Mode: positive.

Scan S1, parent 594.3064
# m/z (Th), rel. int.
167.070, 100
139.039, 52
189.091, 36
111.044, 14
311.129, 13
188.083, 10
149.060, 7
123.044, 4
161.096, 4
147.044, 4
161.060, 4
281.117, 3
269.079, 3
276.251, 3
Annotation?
Tentative formulas, best first: C34H44NO8+ (87% of fragment height). Top candidate: [M+H]+ of C34H43NO8. Assuming C34H44NO8+: fragments: 189.091 C12H13O2+, 167.070 C9H11O3+, 149.060 C9H9O2+, 139.039 C7H7O3+, 123.044 C7H7O2+, 111.044 C6H7O2+. Retention 733 s.

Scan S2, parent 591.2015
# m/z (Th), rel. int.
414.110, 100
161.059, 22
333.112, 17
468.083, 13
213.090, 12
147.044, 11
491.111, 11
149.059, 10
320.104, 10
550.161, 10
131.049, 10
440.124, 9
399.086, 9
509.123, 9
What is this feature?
Tentative formulas, best first: C36H31O8+ (100% of fragment height). Top candidate: [M+H]+ of C36H30O8. Assuming C36H31O8+: assigned ions: 509.123 C30H21O8+, 491.111 C30H19O7+, 399.086 C24H15O6+, 333.112 C21H17O4+, 213.090 C14H13O2+, 161.059 C10H9O2+, 149.059 C9H9O2+, 147.044 C9H7O2+, 131.049 C9H7O+. Retention 746 s.

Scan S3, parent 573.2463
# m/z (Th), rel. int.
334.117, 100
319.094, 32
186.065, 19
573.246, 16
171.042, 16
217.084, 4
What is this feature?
Ion formula probably C32H38NaO8+. Retention 733 s.
Peak assignments: 573.246 = precursor | 334.117 = C19H19NaO4+• | 319.094 = C18H16NaO4+ | 217.084 = C11H14NaO3+ | 186.065 = C10H11NaO2+• | 171.042 = C9H8NaO2+

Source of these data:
Sample origin: Piper
Instrument: Orbitrap ID-X
Preparation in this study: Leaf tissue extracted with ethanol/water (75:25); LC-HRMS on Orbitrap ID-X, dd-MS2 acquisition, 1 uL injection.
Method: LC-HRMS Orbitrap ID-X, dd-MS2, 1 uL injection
Material: leaf
Extract: ethanol/water 75:25
Title: Piper Plants LC-HRMS Screening
Keywords: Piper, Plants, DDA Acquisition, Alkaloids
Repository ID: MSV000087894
